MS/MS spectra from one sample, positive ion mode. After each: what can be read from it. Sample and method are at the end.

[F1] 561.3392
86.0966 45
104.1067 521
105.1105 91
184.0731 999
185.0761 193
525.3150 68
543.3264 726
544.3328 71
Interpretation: Probably LPC 20:4;O, C28H50NO8P, as [M+H]+. What was isolated is the M+1 isotope of that ion.

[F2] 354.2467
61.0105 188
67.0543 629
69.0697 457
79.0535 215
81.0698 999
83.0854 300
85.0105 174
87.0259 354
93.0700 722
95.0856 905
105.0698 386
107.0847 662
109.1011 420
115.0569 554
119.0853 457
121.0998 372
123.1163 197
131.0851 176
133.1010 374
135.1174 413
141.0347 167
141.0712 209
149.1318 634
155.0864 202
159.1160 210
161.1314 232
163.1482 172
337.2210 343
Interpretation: Ranked ion formulas (unconfirmed): C20H36NO2S+ (score 0.56, explains 77%). Top candidate: [M+H]+ of C20H35NO2S. If C20H36NO2S+: fragments: 163.1482 C12H19+, 161.1314 C12H17+, 159.1160 C12H15+, 149.1318 C11H17+, 135.1174 C10H15+, 133.1010 C10H13+, 131.0851 C10H11+, 123.1163 C9H15+, 119.0853 C9H11+, 115.0569 C6H11S+, 109.1011 C8H13+, 107.0847 C8H11+, 105.0698 C8H9+, 95.0856 C7H11+, 93.0700 C7H9+, 87.0259 C4H7S+, 85.0105 C4H5S+, 83.0854 C6H11+, 81.0698 C6H9+, 79.0535 C6H7+, 69.0697 C5H9+, 67.0543 C5H7+, 61.0105 C2H5S+. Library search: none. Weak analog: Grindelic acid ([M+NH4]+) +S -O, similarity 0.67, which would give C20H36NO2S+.

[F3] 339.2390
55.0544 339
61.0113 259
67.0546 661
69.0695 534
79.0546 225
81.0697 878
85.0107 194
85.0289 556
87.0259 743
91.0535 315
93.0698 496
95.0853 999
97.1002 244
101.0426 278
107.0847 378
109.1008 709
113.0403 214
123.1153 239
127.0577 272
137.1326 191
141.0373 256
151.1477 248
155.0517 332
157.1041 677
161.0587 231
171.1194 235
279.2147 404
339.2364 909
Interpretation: Fragments with one fitting formula: 151.1477 C11H19+, 137.1326 C10H17+, 109.1008 C8H13+, 95.0853 C7H11+, 93.0698 C7H9+, 91.0535 C7H7+, 85.0289 C4H5O2+, 81.0697 C6H9+, 79.0546 C6H7+, 69.0695 C5H9+, 67.0546 C5H7+, 55.0544 C4H7+. Commonly read as 91.0535 (benzyl or tropylium), though other structures fit. No confident formula. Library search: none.

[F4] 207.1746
41.0380 136 C3H5+
43.0184 863 C2H3O+
43.0542 275 C3H7+
53.0387 88 C4H5+
55.0545 644 C4H7+
57.0336 72 C3H5O+
57.0689 157 C4H9+
65.0391 108 C5H5+
67.0549 864 C5H7+
69.0698 98 C5H9+
71.0493 246 C4H7O+
79.0543 470 C6H7+
81.0693 999 C6H9+
83.0855 261 C6H11+
84.0430 79
91.0553 217
93.0703 551 C7H9+
95.0485 564 C6H7O+
95.0856 714 C7H11+
97.0644 92 C6H9O+
97.1015 77 C7H13+
105.0701 488 C8H9+
107.0855 154 C8H11+
109.1002 432 C8H13+
115.0520 75
123.0791 509
123.1125 173
207.1729 83 C14H23O+ precursor
Interpretation: Ion C14H23O+, likely [M+H]+ of C14H22O; structure open.

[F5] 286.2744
41.0388 203 C3H5+
43.0547 302 C3H7+
44.0499 131 C2H6N+
55.0544 334 C4H7+
56.0497 559 C3H6N+
57.0700 326 C4H9+
58.0285 178 C2H4NO+
60.0446 110 C2H6NO+
67.0541 123 C5H7+
69.0696 425 C5H9+
79.0542 193 C6H7+
81.0696 257 C6H9+
83.0480 151
83.0854 336 C6H11+
86.0590 93 C4H8NO+
93.0693 249 C7H9+
95.0853 231 C7H11+
97.1007 313 C7H13+
107.0841 217
109.1004 256 C8H13+
135.1155 203
164.8743 157
191.1057 97
217.1207 120
231.1350 78
238.2524 458 C16H32N+
250.2521 377 C17H32N+
268.2634 999 C17H34NO+
Interpretation: Ion C17H36NO2+, likely [M+H]+ of C17H35NO2; structure open.

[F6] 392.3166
95.0851 63 C7H11+
100.0754 122 C5H10NO+
107.0846 45 C8H11+
119.0854 48 C9H11+
121.1000 42
125.0949 46
135.1163 113 C10H15+
147.1176 63 C11H15+
149.1301 83
161.1314 58 C12H17+
185.1332 57 C14H17+
194.1536 94 C12H20NO+
201.1653 76
203.1426 81 C14H19O+
211.1496 44
213.1634 42 C16H21+
215.1783 141 C16H23+
229.1587 121
234.1849 44 C15H24NO+
243.1752 85
243.2093 54
248.2001 48 C16H26NO+
274.2144 59
297.2583 47 C22H33+
321.2573 292 C24H33+
339.2682 520 C24H35O+
356.2940 999 C24H38NO+
357.2982 105
Interpretation: [M+H]+ of C24H41NO3; a weak lead is CC(CCC(N)=O)C1CCC2C3CCC4CC(O)CCC4(C)C3CC(O)C12C or something close to it.
Candidates for C24H41NO3 [M+H]+, with the chance of each: CC(CCC(N)=O)C1CCC2C3CCC4CC(O)CCC4(C)C3CC(O)C12C, p=38%; CC(CCC(N)=O)C1CCC2C3C(O)CC4CC(O)CCC4(C)C3CCC12C, p=11%; not listed, p=51%

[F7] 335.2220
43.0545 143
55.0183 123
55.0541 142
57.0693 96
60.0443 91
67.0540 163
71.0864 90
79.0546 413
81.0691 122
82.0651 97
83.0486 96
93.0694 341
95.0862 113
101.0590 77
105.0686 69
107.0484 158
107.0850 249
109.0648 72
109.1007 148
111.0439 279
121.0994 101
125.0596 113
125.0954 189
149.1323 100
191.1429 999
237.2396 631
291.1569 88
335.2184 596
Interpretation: Fragments with one fitting formula: 149.1323 C11H17+, 125.0596 C7H9O2+, 111.0439 C6H7O2+, 109.1007 C8H13+, 109.0648 C7H9O+, 107.0850 C8H11+, 93.0694 C7H9+, 82.0651 C5H8N+, 81.0691 C6H9+, 79.0546 C6H7+, 67.0540 C5H7+, 60.0443 C2H6NO+, 57.0693 C4H9+, 55.0541 C4H7+, 55.0183 C3H3O+, 43.0545 C3H7+. No confident formula. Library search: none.

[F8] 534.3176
60.0816 33
86.0963 58 C5H12N+
104.1069 999 C5H14NO+
184.0734 842 C5H15NO4P+
516.3080 156 C26H47NO7P+
534.3180 933 C26H49NO8P+ precursor
Interpretation: Probably PC 18:2, C26H48NO8P, as [M+H]+.

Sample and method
Source: Homo sapiens
Acquired on: 6545 Q-TOF LC/MS
Run details: dose: 10 uL injection
Study: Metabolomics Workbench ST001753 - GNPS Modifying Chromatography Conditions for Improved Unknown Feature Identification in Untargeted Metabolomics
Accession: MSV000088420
